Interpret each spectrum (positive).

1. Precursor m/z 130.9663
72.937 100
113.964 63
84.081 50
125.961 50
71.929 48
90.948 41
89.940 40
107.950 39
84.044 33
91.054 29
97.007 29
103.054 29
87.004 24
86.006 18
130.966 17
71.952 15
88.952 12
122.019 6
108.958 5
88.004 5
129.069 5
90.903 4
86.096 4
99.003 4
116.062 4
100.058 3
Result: Reads as inorganic or metal-containing ion. Observed at 191 s.

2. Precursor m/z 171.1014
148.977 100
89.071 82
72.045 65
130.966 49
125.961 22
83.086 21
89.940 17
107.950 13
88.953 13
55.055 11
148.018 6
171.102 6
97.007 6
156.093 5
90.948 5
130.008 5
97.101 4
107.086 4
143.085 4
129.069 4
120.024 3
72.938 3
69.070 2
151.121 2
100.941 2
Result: Ion formula C9H15O3+; adduct and structure open. Some main peaks are unassigned, so the spectrum may be mixed. Observed at 196 s.

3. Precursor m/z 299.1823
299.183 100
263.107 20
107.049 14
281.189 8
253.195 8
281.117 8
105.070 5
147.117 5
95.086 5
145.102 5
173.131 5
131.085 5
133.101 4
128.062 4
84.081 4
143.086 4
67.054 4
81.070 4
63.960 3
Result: Low-mass fragments fit 147.117 C11H15+, 145.102 C11H13+, 133.101 C10H13+, 131.085 C10H11+, 105.070 C8H9+, 95.086 C7H11+, 84.081 C5H10N+, 81.070 C6H9+, 67.054 C5H7+. Observed at 198 s.

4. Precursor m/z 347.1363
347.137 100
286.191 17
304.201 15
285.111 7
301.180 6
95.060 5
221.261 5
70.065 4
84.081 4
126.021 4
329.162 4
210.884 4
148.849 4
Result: Low-mass fragments fit 95.060 C5H7N2+, 84.081 C5H10N+, 70.065 C4H8N+. Observed at 196 s.

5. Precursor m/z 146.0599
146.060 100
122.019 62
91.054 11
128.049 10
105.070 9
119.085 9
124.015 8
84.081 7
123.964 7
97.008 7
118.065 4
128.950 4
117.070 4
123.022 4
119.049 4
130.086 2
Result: Ion formula C9H8NO+; adduct and structure open. Observed at 193 s.

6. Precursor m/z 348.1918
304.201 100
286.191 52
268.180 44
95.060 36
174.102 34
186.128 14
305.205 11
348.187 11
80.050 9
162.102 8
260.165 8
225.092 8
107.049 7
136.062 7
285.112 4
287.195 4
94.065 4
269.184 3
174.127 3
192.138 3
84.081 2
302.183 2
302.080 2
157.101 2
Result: Tentative formulas, best first: C18H26N3O4+ 0.70. Top candidate: [M+H]+ of C18H25N3O4. Under C18H26N3O4+: peaks explained: 304.201 C17H26N3O2+, 286.191 C17H24N3O+, 268.180 C17H22N3+, 260.165 C16H22NO2+, 186.128 C13H16N+, 174.102 C10H12N3+, 162.102 C9H12N3+, 107.049 C7H7O+, 95.060 C5H7N2+, 80.050 C5H6N+. Mass differences fit CO2 to 304.201. Observed at 197 s.

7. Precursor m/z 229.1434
147.117 100 C11H15+ loss of CH6O4
229.144 53 precursor
165.128 43 C11H17O+ loss of CH2O2 + H2O
119.085 30 C9H11+
81.070 28 C6H9+
123.117 20 C9H15+
91.054 20 C7H7+
121.101 19 C9H13+
175.112 17 C12H15O+ loss of 3 H2O
105.070 11 C8H9+
67.055 9 C5H7+
107.086 8 C8H11+
86.096 7
109.101 7 C8H13+
93.070 7 C7H9+
183.115 7
116.070 6
70.065 6
129.070 5 C10H9+
157.100 5 C12H13+ loss of H8O4
149.096 5 C10H13O+ loss of C2H8O3
143.086 5
173.096 5
55.055 5 C4H7+
115.923 4
131.085 4 C10H11+ loss of C2H10O4
Result: Probably FA 12:2;O2, C12H20O4, as [M+H]+. Observed at 200 s.

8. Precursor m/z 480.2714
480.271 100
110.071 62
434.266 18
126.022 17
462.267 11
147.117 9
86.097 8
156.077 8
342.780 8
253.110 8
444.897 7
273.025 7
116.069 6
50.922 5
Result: Tentative formulas, best first: C25H34N7O3+ 0.11. Mass differences fit CH2O2 to 434.266. Low-mass fragments fit 147.117 C11H15+, 110.071 C5H8N3+, 86.097 C5H12N+. Observed at 198 s.

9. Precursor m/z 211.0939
211.093 100 precursor
81.034 42 C5H5O+
193.122 28
157.101 12
147.117 11
175.110 11
105.070 11 C8H9+
129.070 10
93.070 10 C7H9+
91.054 10 C7H7+
83.049 9 C5H7O+
133.101 9
81.070 9 C6H9+
79.054 8 C6H7+
95.086 7 C7H11+
55.055 7 C4H7+
122.045 6
109.937 6
66.991 6
50.925 6
58.972 5
Result: Ion formula probably C9H16NaO4+. Observed at 195 s.
Chance of each structure for C9H16O4 [M+Na]+: Azelaic acid, O=C(O)CCCCCCCC(=O)O: 0.25; Suberic acid monomethyl ester, COC(=O)CCCCCCC(=O)O: 0.04; none of these: 0.71

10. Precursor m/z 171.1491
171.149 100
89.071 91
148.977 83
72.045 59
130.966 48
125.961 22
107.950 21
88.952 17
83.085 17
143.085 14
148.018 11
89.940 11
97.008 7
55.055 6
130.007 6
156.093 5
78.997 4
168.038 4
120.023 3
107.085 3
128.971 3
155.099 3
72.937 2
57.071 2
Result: [M+H]+ of C9H18N2O; best candidate, uncertain: 3-Cyclohexyl-1,1-dimethylurea, CN(C)C(=O)NC1CCCCC1. Observed at 193 s.

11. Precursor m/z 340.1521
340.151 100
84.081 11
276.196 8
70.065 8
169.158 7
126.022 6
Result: Ion formula probably C18H23NNaO4+. This scan alone may not settle the call. Observed at 194 s.

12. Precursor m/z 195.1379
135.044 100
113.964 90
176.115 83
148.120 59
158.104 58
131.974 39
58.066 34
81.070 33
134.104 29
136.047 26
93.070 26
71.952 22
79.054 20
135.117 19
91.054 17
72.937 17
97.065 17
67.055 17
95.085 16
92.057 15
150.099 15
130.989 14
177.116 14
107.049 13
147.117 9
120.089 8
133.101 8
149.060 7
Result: Ion formula probably C12H19O2+. Some main peaks are unassigned, so the spectrum may be mixed. Observed at 201 s.

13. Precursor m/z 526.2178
353.113 100 C19H17N2O5+
325.117 35 C18H17N2O4+
494.189 23
140.070 18 C7H10NO2+
313.118 18 C17H17N2O4+
335.103 17 C19H15N2O4+
295.107 15 C17H15N2O3+
354.117 14
293.092 12 C17H13N2O3+
279.111 12 C14H17NO5+•
204.065 7 C11H10NO3+
385.138 6 C20H21N2O6+
287.140 5
265.096 5 C16H13N2O2+
309.122 4 C18H17N2O3+
70.065 4 C4H8N+
278.065 4 C13H12NO6+
285.120 4
242.294 4
482.497 4
331.126 4
193.006 4
143.012 3
310.123 3
86.097 3
139.004 3
58.090 3
73.025 3
Result: Ion formula probably C27H32N3O8+. Observed at 198 s.

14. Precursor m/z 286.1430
121.065 100 C8H9O+
225.092 68 C15H13O2+ loss of C2H7NO
107.049 42 C7H7O+
138.091 33 C8H12NO+
226.094 14
131.049 10 C9H7O+
286.143 10 precursor
186.093 9
185.130 8
213.125 8
121.892 6
93.070 6 C7H9+
60.045 5 C2H6NO+
Result: [M+H]+ of C17H19NO3; best candidate, uncertain: 3-(4-hydroxyphenyl)-N-[2-(4-hydroxyphenyl)ethyl]propanamide, O=C(CCc1ccc(O)cc1)NCCc1ccc(O)cc1. Class: Phenols. Observed at 199 s.
Chance of each structure for C17H19NO3 [M+H]+: 3-(4-hydroxyphenyl)-N-[2-(4-hydroxyphenyl)ethyl]propanamide, O=C(CCc1ccc(O)cc1)NCCc1ccc(O)cc1: 0.70; none of these: 0.30

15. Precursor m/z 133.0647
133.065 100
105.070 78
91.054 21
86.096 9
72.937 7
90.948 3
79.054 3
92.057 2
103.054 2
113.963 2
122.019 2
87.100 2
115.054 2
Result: Mass differences fit CO to 105.070, C2H2O to 91.054. Low-mass fragments fit 105.070 C8H9+, 91.054 C7H7+, 86.096 C5H12N+. Observed at 194 s.

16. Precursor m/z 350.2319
350.234 100 precursor
84.081 60 C5H10N+
304.201 39
86.096 13 C5H12N+
332.141 9
83.049 8 C5H7O+
150.995 7
120.081 7 C8H10N+
247.168 7 C16H23O2+
69.099 6
Result: Ion formula probably C20H32NO4+. Observed at 194 s.

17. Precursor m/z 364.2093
364.211 100 precursor
346.199 44 C18H29NNaO4+ loss of H2O
251.124 7 C12H20NaO4+
233.114 5 C12H18NaO3+
84.081 3 C5H10N+
176.854 3
260.220 3
98.120 3
137.096 3 C9H13O+
239.972 3
83.012 3 C4H3O2+
99.081 3 C6H11O+
70.066 3 C4H8N+
98.987 3
Result: Likely formula C18H31NO5 ([M+Na]+, ion C18H31NNaO5+). Observed at 200 s.

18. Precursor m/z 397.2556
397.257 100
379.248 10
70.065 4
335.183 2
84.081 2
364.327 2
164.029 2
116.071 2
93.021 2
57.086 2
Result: Low-mass fragments fit 116.071 C5H10NO2+, 84.081 C5H10N+, 70.065 C4H8N+. Observed at 201 s.

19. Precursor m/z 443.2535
206.117 100 C12H16NO2+
130.122 53 C7H16NO+
295.200 30 C16H27N2O3+
443.259 24 precursor
107.049 20 C7H7O+
277.190 17 C16H25N2O2+
278.174 13 C16H24NO3+
118.086 5 C5H12NO2+
267.174 5 C19H23O+
70.066 5 C4H8N+
116.107 4
84.081 4
149.059 3
102.092 3
322.237 3
86.096 3
64.001 2
Result: Likely formula C25H34N2O5 ([M+H]+, ion C25H35N2O5+). Observed at 200 s.
Chance of each structure for C25H34N2O5 [M+H]+: O=C(CCc1ccc(O)cc1)NCCCN(CCCCO)C(=O)CCc1ccc(O)cc1 (in silico): 0.18; none of these: 0.82

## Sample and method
Species: Mus musculus
Mass spectrometer: Q Exactive
Preparation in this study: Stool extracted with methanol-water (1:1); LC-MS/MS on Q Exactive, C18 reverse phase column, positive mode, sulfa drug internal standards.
Sample: treatment: MV; time: necropsy; sleep: sleep deprivation; extract: methanol-water (1:1); latitude and longitude as deposited: 42.06 N, 87.67 W; material: stool; strain: C57BL/6N; method: C18 reverse phase, positive mode, Q Exactive
Dataset: ONR Primary - Stool
